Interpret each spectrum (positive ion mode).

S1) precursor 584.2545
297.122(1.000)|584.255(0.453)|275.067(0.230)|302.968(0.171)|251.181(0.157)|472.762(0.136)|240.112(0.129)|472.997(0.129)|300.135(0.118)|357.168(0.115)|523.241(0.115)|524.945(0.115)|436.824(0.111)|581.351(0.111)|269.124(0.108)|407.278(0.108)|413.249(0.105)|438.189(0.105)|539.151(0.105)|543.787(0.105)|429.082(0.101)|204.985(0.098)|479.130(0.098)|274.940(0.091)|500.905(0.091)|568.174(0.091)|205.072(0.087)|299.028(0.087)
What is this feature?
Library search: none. Candidate ion formulas, none certain: C24H42NO15+ (65% of fragment height). Elutes at 225 s.

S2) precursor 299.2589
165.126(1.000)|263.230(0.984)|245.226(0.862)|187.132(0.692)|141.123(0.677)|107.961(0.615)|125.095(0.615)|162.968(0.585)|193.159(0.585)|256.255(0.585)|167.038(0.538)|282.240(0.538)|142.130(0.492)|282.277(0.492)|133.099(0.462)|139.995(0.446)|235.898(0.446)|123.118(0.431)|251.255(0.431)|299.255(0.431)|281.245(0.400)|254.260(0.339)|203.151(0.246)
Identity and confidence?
Ion C18H35O3+, likely [M+H]+ of C18H34O3; structure open. Elutes at 359 s.

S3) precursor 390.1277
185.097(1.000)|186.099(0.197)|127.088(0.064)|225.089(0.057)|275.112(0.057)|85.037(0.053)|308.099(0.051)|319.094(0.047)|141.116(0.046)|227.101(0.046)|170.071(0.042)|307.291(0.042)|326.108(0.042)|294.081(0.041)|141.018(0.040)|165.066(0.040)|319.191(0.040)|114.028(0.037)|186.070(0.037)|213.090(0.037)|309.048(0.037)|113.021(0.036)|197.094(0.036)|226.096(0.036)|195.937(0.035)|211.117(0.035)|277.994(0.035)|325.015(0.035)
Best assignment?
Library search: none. Candidate ion formulas, none certain: C18H20N3O7+ (84% of fragment height). Small ions: 127.088 C6H11N2O+. Elutes at 191 s.

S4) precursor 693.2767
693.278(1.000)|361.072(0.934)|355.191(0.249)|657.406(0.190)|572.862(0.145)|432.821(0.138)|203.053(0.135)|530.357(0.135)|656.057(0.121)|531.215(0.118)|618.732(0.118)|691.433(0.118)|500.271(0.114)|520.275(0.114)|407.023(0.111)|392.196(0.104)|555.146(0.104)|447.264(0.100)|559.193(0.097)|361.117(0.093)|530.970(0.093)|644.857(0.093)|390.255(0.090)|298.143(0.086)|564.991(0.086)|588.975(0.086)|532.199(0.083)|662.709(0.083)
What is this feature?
Ion formula probably C32H46NaO15+. A better scan would help confirm this. Elutes at 230 s.
Peak formulas, by exact mass: 693.278 = precursor; 531.215 = C26H36NaO10+; 407.023 = C15H12NaO12+

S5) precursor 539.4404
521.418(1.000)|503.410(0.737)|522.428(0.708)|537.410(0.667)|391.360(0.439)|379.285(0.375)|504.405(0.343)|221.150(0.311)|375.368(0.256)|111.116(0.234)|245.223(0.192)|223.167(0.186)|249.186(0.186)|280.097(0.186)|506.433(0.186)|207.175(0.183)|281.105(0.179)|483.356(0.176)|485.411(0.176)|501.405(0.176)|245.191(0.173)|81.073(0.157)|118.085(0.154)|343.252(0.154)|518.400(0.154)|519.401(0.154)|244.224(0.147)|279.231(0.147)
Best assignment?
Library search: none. No formula scored well. Mass differences fit H2O + NH3 to 504.405, 3 H2O to 485.411. Small ions: 118.085 C5H12NO2+, 111.116 C8H15+. Elutes at 323 s.

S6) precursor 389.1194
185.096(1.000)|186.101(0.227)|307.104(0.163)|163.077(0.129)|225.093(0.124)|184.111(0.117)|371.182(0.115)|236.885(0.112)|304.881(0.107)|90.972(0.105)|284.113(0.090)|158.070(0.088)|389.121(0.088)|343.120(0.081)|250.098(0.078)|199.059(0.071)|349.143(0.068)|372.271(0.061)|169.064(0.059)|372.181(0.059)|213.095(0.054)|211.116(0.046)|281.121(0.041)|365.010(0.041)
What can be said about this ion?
Ion formula probably C20H21O8+. A better scan would help confirm this. Elutes at 190 s.

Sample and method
Source: Homo sapiens
Instrument: maXis
Study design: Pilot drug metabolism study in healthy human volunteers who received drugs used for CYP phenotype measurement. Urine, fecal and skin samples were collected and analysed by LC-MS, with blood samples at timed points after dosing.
Dataset: DrugMetabolism
